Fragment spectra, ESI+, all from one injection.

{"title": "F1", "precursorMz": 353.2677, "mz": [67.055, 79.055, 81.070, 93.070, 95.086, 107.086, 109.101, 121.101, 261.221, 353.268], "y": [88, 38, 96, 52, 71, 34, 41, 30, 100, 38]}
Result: Tentatively the lipid MG 18:3 (C21H36O4, [M+H]+). Collision energy 27.5.
Peak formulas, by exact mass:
- 67.055: C5H7+
- 79.055: C6H7+
- 81.070: C6H9+
- 93.070: C7H9+
- 95.086: C7H11+
- 107.086: C8H11+
- 109.101: C8H13+
- 121.101: C9H13+
- 261.221: C18H29O+ (C3H8O3 lost)
- 353.268: precursor

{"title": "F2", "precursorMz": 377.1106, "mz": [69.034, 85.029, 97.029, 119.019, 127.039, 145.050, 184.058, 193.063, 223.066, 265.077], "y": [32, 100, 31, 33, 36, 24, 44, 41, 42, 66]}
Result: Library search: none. No formula scored well. Fragments with one fitting formula: 145.050 C6H9O4+, 127.039 C6H7O3+, 97.029 C5H5O2+, 85.029 C4H5O2+, 69.034 C4H5O+. Collision energy 27.5.

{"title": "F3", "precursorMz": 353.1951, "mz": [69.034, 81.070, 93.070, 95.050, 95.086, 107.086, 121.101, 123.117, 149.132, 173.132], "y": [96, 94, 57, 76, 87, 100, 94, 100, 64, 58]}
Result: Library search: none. No formula scored well. Neutral losses: C6H12O6 to 173.132. Fragments with one fitting formula: 173.132 C13H17+, 149.132 C11H17+, 123.117 C9H15+, 121.101 C9H13+, 107.086 C8H11+, 95.086 C7H11+, 95.050 C6H7O+, 93.070 C7H9+, 81.070 C6H9+. Collision energy 27.5.

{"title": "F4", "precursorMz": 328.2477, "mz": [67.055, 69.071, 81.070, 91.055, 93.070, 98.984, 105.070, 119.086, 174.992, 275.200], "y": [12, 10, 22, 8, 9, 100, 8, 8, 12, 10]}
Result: Ion C18H34NO4+, likely [M+NH4]+ of C18H30O4; structure open. Some main peaks are unassigned, so the spectrum may be mixed. Collision energy 27.5.

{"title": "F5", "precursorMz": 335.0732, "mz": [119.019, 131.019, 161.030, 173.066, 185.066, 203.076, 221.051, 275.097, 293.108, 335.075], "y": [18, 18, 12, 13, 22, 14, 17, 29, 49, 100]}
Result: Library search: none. No formula scored well. Collision energy 27.5.

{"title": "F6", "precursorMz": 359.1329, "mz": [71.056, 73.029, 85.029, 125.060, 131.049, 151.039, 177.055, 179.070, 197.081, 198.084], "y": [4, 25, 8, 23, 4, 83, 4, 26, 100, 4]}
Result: Tentatively COc1cc(C(=O)CCOC2OC(CO)C(O)C(O)C2O)ccc1O or a related isomer (C16H22O9, [M+H]+). Collision energy 27.5.
Peak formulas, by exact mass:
- 73.029: C3H5O2+
- 85.029: C4H5O2+
- 125.060: C7H9O2+
- 151.039: C8H7O3+
- 179.070: C10H11O3+ (C6H12O6 lost)
- 197.081: C10H13O4+ (C6H10O5 lost)
Chance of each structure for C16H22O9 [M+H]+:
- 0.19 COc1cc(C(=O)CCOC2OC(CO)C(O)C(O)C2O)ccc1O
- 0.81 none of these

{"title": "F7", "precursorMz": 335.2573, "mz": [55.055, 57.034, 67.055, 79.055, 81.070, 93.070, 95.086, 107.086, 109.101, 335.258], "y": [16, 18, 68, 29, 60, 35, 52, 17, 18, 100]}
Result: Tentatively the lipid MG 18:3 (C21H36O4, [M+H-H2O]+). Collision energy 27.5.
Peak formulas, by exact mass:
- 55.055: C4H7+
- 57.034: C3H5O+
- 67.055: C5H7+
- 79.055: C6H7+
- 81.070: C6H9+
- 93.070: C7H9+
- 95.086: C7H11+
- 107.086: C8H11+
- 109.101: C8H13+
- 335.258: precursor

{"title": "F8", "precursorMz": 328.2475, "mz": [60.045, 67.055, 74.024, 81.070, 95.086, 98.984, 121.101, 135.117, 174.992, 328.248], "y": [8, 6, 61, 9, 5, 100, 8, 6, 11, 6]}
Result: Ion C18H34NO4+, likely [M+H]+ of C18H33NO4; structure open. Some main peaks are unassigned, so the spectrum may be mixed. Collision energy 27.5.

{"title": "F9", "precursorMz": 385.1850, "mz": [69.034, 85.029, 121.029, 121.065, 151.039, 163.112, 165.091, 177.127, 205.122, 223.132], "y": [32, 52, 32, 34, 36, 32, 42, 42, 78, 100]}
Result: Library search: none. No formula scored well. Neutral losses: C6H10O5 to 223.132, C6H12O6 to 205.122. Fragments with one fitting formula: 163.112 C11H15O+, 121.065 C8H9O+, 85.029 C4H5O2+, 69.034 C4H5O+. Collision energy 27.5.

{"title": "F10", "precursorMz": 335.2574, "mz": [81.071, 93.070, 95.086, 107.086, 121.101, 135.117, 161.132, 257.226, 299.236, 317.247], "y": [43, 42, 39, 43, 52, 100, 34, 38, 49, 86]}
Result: Tentatively 11-Keto-pregnanediol, CC(O)C1CCC2C3CCC4CC(O)CCC4(C)C3C(=O)CC12C or a related isomer (C21H34O3, [M+H]+). Likely class: Steroids and steroid derivatives. Collision energy 27.5.
Peak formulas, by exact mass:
- 81.071: C6H9+
- 93.070: C7H9+
- 95.086: C7H11+
- 107.086: C8H11+
- 121.101: C9H13+
- 135.117: C10H15+
- 161.132: C12H17+ (C9H18O3 lost)
- 257.226: C19H29+ (C2H6O3 lost)
- 299.236: C21H31O+ (2 H2O lost)
- 317.247: C21H33O2+ (H2O lost)
Chance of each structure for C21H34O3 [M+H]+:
- 0.10 11-Keto-pregnanediol, CC(O)C1CCC2C3CCC4CC(O)CCC4(C)C3C(=O)CC12C
- 0.90 none of these

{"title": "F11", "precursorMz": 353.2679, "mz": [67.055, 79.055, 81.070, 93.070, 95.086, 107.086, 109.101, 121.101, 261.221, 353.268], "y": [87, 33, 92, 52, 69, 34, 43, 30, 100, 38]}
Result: Tentatively the lipid MG 18:3 (C21H36O4, [M+H]+). Collision energy 27.5.
Peak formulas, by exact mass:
- 67.055: C5H7+
- 79.055: C6H7+
- 81.070: C6H9+
- 93.070: C7H9+
- 95.086: C7H11+
- 107.086: C8H11+
- 109.101: C8H13+
- 121.101: C9H13+
- 261.221: C18H29O+ (C3H8O3 lost)
- 353.268: precursor

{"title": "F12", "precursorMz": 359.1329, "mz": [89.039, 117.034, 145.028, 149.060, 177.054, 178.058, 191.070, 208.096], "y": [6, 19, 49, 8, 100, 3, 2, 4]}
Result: [M+H]+ of C16H22O9; best candidate, uncertain: Sibirate, COc1cc(C=CC(=O)OCC(O)C(O)C(O)C(O)CO)ccc1O. Likely class: Cinnamic acids and derivatives. Collision energy 27.5.
Peak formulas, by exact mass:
- 89.039: C7H5+
- 117.034: C8H5O+
- 145.028: C9H5O2+
- 149.060: C9H9O2+
- 177.054: C10H9O3+ (C6H14O6 lost)
Chance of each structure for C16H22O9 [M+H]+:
- 0.67 Sibirate, COc1cc(C=CC(=O)OCC(O)C(O)C(O)C(O)CO)ccc1O
- 0.33 none of these

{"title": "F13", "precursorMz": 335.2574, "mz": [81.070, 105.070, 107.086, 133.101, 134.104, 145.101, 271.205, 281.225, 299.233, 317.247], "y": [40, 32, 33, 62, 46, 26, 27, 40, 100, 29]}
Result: Ion C21H35O3+, likely [M+H]+ of C21H34O3; structure open. Collision energy 27.5.
Peak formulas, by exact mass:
- 81.070: C6H9+
- 105.070: C8H9+
- 107.086: C8H11+
- 133.101: C10H13+
- 145.101: C11H13+ (C10H22O3 lost)
- 271.205: C19H27O+ (C2H8O2 lost)
- 317.247: C21H33O2+ (H2O lost)

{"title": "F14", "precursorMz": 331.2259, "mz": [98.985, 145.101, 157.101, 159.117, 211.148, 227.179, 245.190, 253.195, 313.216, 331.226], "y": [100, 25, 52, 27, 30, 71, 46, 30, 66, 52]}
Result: The ion is C21H31O3+. Collision energy 27.5.
Peak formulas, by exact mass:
- 145.101: C11H13+ (C10H18O3 lost)
- 157.101: C12H13+ (C9H18O3 lost)
- 159.117: C12H15+ (C9H16O3 lost)
- 211.148: C16H19+ (C5H12O3 lost)
- 227.179: C17H23+ (C4H8O3 lost)
- 245.190: C17H25O+ (C4H6O2 lost)
- 253.195: C19H25+ (C2H6O3 lost)
- 313.216: C21H29O2+ (H2O lost)
- 331.226: precursor

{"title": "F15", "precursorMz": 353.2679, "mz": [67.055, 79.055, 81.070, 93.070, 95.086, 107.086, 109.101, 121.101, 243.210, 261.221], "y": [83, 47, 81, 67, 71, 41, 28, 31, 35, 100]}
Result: Tentatively the lipid MG 18:3 (C21H36O4, [M+H]+). Collision energy 27.5.
Peak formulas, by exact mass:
- 67.055: C5H7+
- 79.055: C6H7+
- 81.070: C6H9+
- 93.070: C7H9+
- 95.086: C7H11+
- 107.086: C8H11+
- 109.101: C8H13+
- 121.101: C9H13+
- 243.210: C18H27+ (C3H10O4 lost)
- 261.221: C18H29O+ (C3H8O3 lost)

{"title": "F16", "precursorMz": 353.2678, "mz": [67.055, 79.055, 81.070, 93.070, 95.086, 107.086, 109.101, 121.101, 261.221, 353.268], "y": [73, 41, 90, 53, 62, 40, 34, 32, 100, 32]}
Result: Tentatively the lipid MG 18:3 (C21H36O4, [M+H]+). Collision energy 27.5.
Peak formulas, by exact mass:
- 67.055: C5H7+
- 79.055: C6H7+
- 81.070: C6H9+
- 93.070: C7H9+
- 95.086: C7H11+
- 107.086: C8H11+
- 109.101: C8H13+
- 121.101: C9H13+
- 261.221: C18H29O+ (C3H8O3 lost)
- 353.268: precursor

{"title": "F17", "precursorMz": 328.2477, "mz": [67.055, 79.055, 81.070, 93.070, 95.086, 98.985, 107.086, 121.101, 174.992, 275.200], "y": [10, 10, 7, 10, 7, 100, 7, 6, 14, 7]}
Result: Ion C18H34NO4+, likely [M+NH4]+ of C18H30O4; structure open. Some main peaks are unassigned, so the spectrum may be mixed. Collision energy 27.5.

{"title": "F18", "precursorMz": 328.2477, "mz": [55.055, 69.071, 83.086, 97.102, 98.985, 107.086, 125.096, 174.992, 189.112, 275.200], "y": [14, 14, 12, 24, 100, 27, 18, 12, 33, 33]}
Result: The ion is C18H34NO4+. Collision energy 27.5.
Peak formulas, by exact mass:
- 55.055: C4H7+
- 69.071: C5H9+
- 83.086: C6H11+
- 97.102: C7H13+
- 107.086: C8H11+
- 125.096: C8H13O+
- 189.112: C9H17O4+ (C9H17N lost)
- 275.200: C18H27O2+ (2 H2O + NH3 lost)

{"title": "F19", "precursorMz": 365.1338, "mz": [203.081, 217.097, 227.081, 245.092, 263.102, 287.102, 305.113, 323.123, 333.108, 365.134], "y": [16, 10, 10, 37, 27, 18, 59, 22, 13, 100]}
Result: Ion C17H21N2O7+, likely [M+H]+ of C17H20N2O7; structure open. Collision energy 27.5.
Peak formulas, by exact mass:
- 203.081: C11H11N2O2+ (C6H10O5 lost)
- 217.097: C12H13N2O2+ (C5H8O5 lost)
- 227.081: C13H11N2O2+ (C4H10O5 lost)
- 245.092: C13H13N2O3+ (C4H8O4 lost)
- 263.102: C13H15N2O4+ (C4H6O3 lost)
- 287.102: C15H15N2O4+ (C2H6O3 lost)
- 305.113: C15H17N2O5+ (C2H4O2 lost)
- 323.123: C15H19N2O6+ (C2H2O lost)
- 333.108: C16H17N2O6+ (CH4O lost)
- 365.134: precursor

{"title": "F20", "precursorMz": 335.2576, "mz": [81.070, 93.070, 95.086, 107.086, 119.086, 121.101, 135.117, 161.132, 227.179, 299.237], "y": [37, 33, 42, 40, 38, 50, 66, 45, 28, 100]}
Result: Tentatively 11-Keto-pregnanediol, CC(O)C1CCC2C3CCC4CC(O)CCC4(C)C3C(=O)CC12C or a related isomer (C21H34O3, [M+H]+). Likely class: Steroids and steroid derivatives. Collision energy 27.5.
Peak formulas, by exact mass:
- 81.070: C6H9+
- 93.070: C7H9+
- 95.086: C7H11+
- 107.086: C8H11+
- 119.086: C9H11+
- 121.101: C9H13+
- 135.117: C10H15+
- 161.132: C12H17+ (C9H18O3 lost)
- 299.237: C21H31O+ (2 H2O lost)
Chance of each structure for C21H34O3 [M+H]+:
- 0.10 11-Keto-pregnanediol, CC(O)C1CCC2C3CCC4CC(O)CCC4(C)C3C(=O)CC12C
- 0.90 none of these

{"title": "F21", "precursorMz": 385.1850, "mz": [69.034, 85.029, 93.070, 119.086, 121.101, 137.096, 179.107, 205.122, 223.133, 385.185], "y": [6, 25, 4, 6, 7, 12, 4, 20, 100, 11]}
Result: Ion C19H29O8+, likely [M+H]+ of C19H28O8; structure open. Collision energy 27.5.
Peak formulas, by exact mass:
- 69.034: C4H5O+
- 85.029: C4H5O2+
- 93.070: C7H9+
- 119.086: C9H11+
- 121.101: C9H13+
- 137.096: C9H13O+
- 205.122: C13H17O2+ (C6H12O6 lost)
- 223.133: C13H19O3+ (C6H10O5 lost)
- 385.185: precursor

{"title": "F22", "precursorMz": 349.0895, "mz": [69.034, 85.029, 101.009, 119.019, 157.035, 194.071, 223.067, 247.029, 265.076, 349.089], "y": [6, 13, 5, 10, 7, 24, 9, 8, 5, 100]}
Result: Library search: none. No formula scored well. Fragments with one fitting formula: 85.029 C4H5O2+, 69.034 C4H5O+. Collision energy 27.5.

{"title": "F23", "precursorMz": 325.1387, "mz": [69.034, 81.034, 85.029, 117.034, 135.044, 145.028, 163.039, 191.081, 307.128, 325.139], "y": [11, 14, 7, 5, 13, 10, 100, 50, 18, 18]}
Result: Likely Quinoxalinedione + 2Methyl +, Cc1cc2[nH]c(=O)c(=O)n(CC(O)C(O)C(O)CO)c2cc1C (C15H20N2O6, [M+H]+). Likely class: Diazanaphthalenes. Collision energy 27.5.
Peak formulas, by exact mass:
- 69.034: C4H5O+
- 81.034: C5H5O+
- 85.029: C4H5O2+
- 117.034: C8H5O+
- 135.044: C8H7O2+ (C7H14N2O4 lost)
- 145.028: C9H5O2+ (C6H16N2O4 lost)
- 163.039: C9H7O3+ (C6H14N2O3 lost)
- 191.081: C10H11N2O2+ (*n1c(=O)c(=O)[nH]c2cc(C)c(C)cc21)
- 307.128: C15H19N2O5+ (H2O lost)
- 325.139: precursor
Chance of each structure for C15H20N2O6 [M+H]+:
- 0.75 Quinoxalinedione + 2Methyl +, Cc1cc2[nH]c(=O)c(=O)n(CC(O)C(O)C(O)CO)c2cc1C
- 0.25 none of these

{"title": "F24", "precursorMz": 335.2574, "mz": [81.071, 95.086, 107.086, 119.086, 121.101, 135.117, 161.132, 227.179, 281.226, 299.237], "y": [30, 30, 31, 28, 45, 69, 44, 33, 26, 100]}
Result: Tentatively 11-Keto-pregnanediol, CC(O)C1CCC2C3CCC4CC(O)CCC4(C)C3C(=O)CC12C or a related isomer (C21H34O3, [M+H]+). Likely class: Steroids and steroid derivatives. Collision energy 27.5.
Peak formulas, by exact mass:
- 81.071: C6H9+
- 95.086: C7H11+
- 107.086: C8H11+
- 119.086: C9H11+
- 121.101: C9H13+
- 135.117: C10H15+
- 161.132: C12H17+ (C9H18O3 lost)
- 281.226: C21H29+ (3 H2O lost)
- 299.237: C21H31O+ (2 H2O lost)
Chance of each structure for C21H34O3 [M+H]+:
- 0.10 11-Keto-pregnanediol, CC(O)C1CCC2C3CCC4CC(O)CCC4(C)C3C(=O)CC12C
- 0.90 none of these

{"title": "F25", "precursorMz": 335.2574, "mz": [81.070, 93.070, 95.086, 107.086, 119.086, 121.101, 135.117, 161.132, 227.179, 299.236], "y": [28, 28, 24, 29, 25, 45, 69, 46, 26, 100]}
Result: Tentatively 11-Keto-pregnanediol, CC(O)C1CCC2C3CCC4CC(O)CCC4(C)C3C(=O)CC12C or a related isomer (C21H34O3, [M+H]+). Likely class: Steroids and steroid derivatives. Collision energy 27.5.
Peak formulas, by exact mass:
- 81.070: C6H9+
- 93.070: C7H9+
- 95.086: C7H11+
- 107.086: C8H11+
- 119.086: C9H11+
- 121.101: C9H13+
- 135.117: C10H15+
- 161.132: C12H17+ (C9H18O3 lost)
- 299.236: C21H31O+ (2 H2O lost)
Chance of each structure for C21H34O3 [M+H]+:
- 0.10 11-Keto-pregnanediol, CC(O)C1CCC2C3CCC4CC(O)CCC4(C)C3C(=O)CC12C
- 0.90 none of these

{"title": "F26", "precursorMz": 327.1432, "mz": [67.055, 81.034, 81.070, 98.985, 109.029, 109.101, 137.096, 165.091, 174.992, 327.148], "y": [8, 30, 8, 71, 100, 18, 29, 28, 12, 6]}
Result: Tentative composition C16H23O7+. The call may need more than this one scan. Collision energy 27.5.
Peak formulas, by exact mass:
- 67.055: C5H7+
- 81.034: C5H5O+
- 81.070: C6H9+
- 109.029: C6H5O2+
- 109.101: C8H13+
- 137.096: C9H13O+ (C7H10O6 lost)
- 165.091: C10H13O2+ (C6H10O5 lost)
- 327.148: precursor

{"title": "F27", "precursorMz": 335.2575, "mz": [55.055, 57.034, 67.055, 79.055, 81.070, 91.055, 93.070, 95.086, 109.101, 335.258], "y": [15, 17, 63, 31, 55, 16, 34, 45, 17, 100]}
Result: Tentatively the lipid MG 18:3 (C21H36O4, [M+H-H2O]+). Collision energy 27.5.
Peak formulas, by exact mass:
- 55.055: C4H7+
- 57.034: C3H5O+
- 67.055: C5H7+
- 79.055: C6H7+
- 81.070: C6H9+
- 91.055: C7H7+
- 93.070: C7H9+
- 95.086: C7H11+
- 109.101: C8H13+
- 335.258: precursor

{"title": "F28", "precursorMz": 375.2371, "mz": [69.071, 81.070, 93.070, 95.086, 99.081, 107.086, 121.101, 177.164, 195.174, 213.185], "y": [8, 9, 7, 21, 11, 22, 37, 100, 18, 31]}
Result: Tentatively Tsangane L 3-glucoside, CC1=C(CCC(C)O)C(C)(C)CC(OC2OC(CO)C(O)C(O)C2O)C1 or a related isomer (C19H34O7, [M+H]+). Likely class: Prenol lipids. Collision energy 27.5.
Peak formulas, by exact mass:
- 69.071: C5H9+
- 81.070: C6H9+
- 93.070: C7H9+
- 95.086: C7H11+
- 99.081: C6H11O+
- 107.086: C8H11+
- 121.101: C9H13+
- 177.164: C13H21+ (C6H14O7 lost)
- 195.174: C13H23O+ (C6H12O6 lost)
- 213.185: C13H25O2+ (C6H10O5 lost)
Chance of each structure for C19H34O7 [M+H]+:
- 0.33 Tsangane L 3-glucoside, CC1=C(CCC(C)O)C(C)(C)CC(OC2OC(CO)C(O)C(O)C2O)C1
- 0.12 CC1=C(CCC(C)OC2OC(CO)C(O)C(O)C2O)C(C)(C)CC(O)C1
- 0.55 none of these

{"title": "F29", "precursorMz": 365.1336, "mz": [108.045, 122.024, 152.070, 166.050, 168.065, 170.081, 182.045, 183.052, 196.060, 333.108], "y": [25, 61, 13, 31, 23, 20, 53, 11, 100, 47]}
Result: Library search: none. Formula candidates: C17H21N2O7+, score 0.83. Top candidate: [M+H]+ of C17H20N2O7. Under C17H21N2O7+: assigned ions: 333.108 C16H17N2O6+, 196.060 C9H10NO4+, 182.045 C8H8NO4+, 170.081 C8H12NO3+, 168.065 C8H10NO3+, 166.050 C8H8NO3+, 152.070 C8H10NO2+, 122.024 C6H4NO2+, 108.045 C6H6NO+. Neutral losses: CH4O to 333.108. Collision energy 27.5.

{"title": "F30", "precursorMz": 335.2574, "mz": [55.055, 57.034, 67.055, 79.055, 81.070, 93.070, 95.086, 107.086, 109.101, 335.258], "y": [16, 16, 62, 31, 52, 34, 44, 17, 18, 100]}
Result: Tentatively the lipid MG 18:3 (C21H36O4, [M+H-H2O]+). Collision energy 27.5.
Peak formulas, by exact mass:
- 55.055: C4H7+
- 57.034: C3H5O+
- 67.055: C5H7+
- 79.055: C6H7+
- 81.070: C6H9+
- 93.070: C7H9+
- 95.086: C7H11+
- 107.086: C8H11+
- 109.101: C8H13+
- 335.258: precursor

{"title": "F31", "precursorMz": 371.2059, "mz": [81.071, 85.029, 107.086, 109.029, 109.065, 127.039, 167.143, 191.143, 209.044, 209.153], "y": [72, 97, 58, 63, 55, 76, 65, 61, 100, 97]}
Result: The ion is C19H31O7+. Collision energy 27.5.
Peak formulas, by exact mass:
- 81.071: C6H9+
- 85.029: C4H5O2+
- 107.086: C8H11+
- 109.029: C6H5O2+
- 109.065: C7H9O+
- 127.039: C6H7O3+
- 167.143: C11H19O+
- 191.143: C13H19O+ (C6H12O6 lost)
- 209.153: C13H21O2+ (C6H10O5 lost)

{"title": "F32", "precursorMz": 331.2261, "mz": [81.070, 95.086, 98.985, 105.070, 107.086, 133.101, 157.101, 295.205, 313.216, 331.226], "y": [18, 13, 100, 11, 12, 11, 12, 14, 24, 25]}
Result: The ion is C21H31O3+. Collision energy 27.5.
Peak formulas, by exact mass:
- 81.070: C6H9+
- 95.086: C7H11+
- 105.070: C8H9+
- 107.086: C8H11+
- 133.101: C10H13+ (C11H18O3 lost)
- 157.101: C12H13+ (C9H18O3 lost)
- 295.205: C21H27O+ (2 H2O lost)
- 313.216: C21H29O2+ (H2O lost)
- 331.226: precursor

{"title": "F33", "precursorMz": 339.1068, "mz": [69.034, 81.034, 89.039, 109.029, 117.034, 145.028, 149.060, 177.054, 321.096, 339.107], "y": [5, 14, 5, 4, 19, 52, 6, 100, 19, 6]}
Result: Tentatively HY-N2723, COc1cc(C=CC(=O)OCC2OC(O)C(O)C(O)C2O)ccc1O or a related isomer (C16H20O9, [M+H-H2O]+). Likely class: Cinnamic acids and derivatives. Collision energy 27.5.
Peak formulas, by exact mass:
- 69.034: C4H5O+
- 81.034: C5H5O+
- 89.039: C7H5+
- 109.029: C6H5O2+
- 117.034: C8H5O+
- 145.028: C9H5O2+ (C7H14O6 lost)
- 149.060: C9H9O2+ (C7H10O6 lost)
- 177.054: C10H9O3+ (C6H10O5 lost)
- 321.096: C16H17O7+ (H2O lost)
- 339.107: precursor
Chance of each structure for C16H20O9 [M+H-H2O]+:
- 0.19 HY-N2723, COc1cc(C=CC(=O)OCC2OC(O)C(O)C(O)C2O)ccc1O
- 0.14 Feruloyl Hexoside, COc1cc(C=CC(=O)OC2OC(CO)C(O)C(O)C2O)ccc1O
- 0.67 none of these

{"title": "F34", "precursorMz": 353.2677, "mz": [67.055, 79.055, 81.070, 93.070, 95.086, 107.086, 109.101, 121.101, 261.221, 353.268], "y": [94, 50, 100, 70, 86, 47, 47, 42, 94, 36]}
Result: Tentatively the lipid MG 18:3 (C21H36O4, [M+H]+). Collision energy 27.5.
Peak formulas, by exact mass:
- 67.055: C5H7+
- 79.055: C6H7+
- 81.070: C6H9+
- 93.070: C7H9+
- 95.086: C7H11+
- 107.086: C8H11+
- 109.101: C8H13+
- 121.101: C9H13+
- 261.221: C18H29O+ (C3H8O3 lost)
- 353.268: precursor
